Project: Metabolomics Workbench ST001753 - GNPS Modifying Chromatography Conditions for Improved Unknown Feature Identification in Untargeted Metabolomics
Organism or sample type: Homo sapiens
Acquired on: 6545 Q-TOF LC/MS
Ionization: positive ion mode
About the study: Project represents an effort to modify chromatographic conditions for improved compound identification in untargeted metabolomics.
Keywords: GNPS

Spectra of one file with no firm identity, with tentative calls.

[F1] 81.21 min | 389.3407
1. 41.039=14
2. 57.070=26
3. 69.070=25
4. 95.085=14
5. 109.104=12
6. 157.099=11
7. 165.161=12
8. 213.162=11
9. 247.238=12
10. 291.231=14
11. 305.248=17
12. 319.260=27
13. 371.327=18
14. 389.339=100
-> Tentative composition C26H45O2+.

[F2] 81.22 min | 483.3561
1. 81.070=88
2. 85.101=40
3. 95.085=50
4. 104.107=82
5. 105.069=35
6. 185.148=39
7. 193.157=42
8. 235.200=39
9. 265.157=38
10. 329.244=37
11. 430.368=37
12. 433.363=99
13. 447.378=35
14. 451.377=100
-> By mass alone: 104.107 C5H14NO+, 85.101 C6H13+, 81.070 C6H9+. Often a marker: 104.107 (choline); isomers are possible. No confident formula. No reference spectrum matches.

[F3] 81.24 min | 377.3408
1. 67.055=34 (C5H7+)
2. 69.070=37 (C5H9+)
3. 71.083=32
4. 79.056=39
5. 83.086=63
6. 93.069=62 (C7H9+)
7. 95.085=48 (C7H11+)
8. 97.101=46 (C7H13+)
9. 109.101=78 (C8H13+)
10. 123.118=78
11. 137.130=50
12. 251.199=31 (C16H27O2+ loss of C9H18)
13. 279.230=33 (C18H31O2+ loss of C7H14)
14. 377.340=100 (C25H45O2+ precursor)
-> Tentative composition C25H45O2+. (p = 0.81)

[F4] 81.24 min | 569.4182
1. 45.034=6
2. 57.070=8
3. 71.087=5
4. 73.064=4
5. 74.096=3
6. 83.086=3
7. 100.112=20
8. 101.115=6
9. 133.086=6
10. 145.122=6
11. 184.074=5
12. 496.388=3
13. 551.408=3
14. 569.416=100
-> Precursor loses H2O to 551.408. By mass alone: 100.112 C6H14N+, 83.086 C6H11+, 74.096 C4H12N+, 57.070 C4H9+, 45.034 C2H5O+. No confident formula. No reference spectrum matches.

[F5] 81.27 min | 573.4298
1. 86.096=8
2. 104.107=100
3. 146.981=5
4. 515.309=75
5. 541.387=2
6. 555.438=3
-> By mass alone: 104.107 C5H14NO+, 86.096 C5H12N+. Often a marker: 104.107 (choline); isomers are possible. No confident formula. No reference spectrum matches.

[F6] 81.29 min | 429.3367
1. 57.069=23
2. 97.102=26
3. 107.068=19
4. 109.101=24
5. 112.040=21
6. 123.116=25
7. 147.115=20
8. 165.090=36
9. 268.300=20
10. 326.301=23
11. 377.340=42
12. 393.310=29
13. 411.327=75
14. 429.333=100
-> Tentative composition C28H45O3+.

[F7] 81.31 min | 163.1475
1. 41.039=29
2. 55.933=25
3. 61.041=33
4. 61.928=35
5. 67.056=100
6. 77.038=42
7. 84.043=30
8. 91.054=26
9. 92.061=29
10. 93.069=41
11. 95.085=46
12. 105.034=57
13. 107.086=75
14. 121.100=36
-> Tentative composition C12H19+.

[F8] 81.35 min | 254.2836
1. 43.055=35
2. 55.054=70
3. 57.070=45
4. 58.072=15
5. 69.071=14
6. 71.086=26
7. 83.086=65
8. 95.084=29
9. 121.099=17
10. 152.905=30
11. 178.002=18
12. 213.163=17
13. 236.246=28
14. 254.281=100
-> Ranked ion formulas (unconfirmed): C17H36N+, score 0.71. If right, neutral C17H35N, [M+H]+. If C17H36N+: main product ions: 83.086 C6H11+, 71.086 C5H11+, 57.070 C4H9+, 55.054 C4H7+, 43.055 C3H7+. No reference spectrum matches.
